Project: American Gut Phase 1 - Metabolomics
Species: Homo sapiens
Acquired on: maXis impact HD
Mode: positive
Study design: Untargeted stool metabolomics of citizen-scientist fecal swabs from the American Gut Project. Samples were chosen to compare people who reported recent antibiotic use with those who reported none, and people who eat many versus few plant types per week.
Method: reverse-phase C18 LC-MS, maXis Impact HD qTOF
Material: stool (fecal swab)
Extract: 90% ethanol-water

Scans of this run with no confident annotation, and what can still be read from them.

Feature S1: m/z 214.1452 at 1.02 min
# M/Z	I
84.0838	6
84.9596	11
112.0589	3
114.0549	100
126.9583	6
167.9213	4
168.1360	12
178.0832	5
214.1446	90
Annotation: The ion is C11H20NO3+. A better scan would help confirm this.
Peak assignments: 214.1446 = C11H20NO3+ precursor; 114.0549 = C5H8NO2+

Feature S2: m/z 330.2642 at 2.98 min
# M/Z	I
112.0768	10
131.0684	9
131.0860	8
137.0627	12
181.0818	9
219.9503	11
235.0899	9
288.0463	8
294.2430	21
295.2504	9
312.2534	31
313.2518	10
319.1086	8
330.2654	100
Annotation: The ion is C18H36NO4+.

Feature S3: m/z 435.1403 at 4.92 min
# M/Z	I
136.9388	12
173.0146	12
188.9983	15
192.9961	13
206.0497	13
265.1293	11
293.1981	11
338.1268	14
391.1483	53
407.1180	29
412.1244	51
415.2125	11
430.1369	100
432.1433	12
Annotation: No confident formula. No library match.

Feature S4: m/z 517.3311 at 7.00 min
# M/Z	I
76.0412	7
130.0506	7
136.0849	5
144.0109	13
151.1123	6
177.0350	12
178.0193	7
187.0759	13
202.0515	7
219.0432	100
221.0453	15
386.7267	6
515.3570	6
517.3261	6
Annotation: By mass alone: 130.0506 C5H8NO3+. Tentative formulas, best first: C26H49N2O6S+, score 0.26. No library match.

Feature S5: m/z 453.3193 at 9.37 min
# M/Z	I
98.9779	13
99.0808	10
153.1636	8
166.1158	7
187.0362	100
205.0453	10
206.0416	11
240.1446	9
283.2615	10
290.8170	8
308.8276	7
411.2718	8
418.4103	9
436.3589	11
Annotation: By mass alone: 153.1636 C11H21+. No confident formula. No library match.
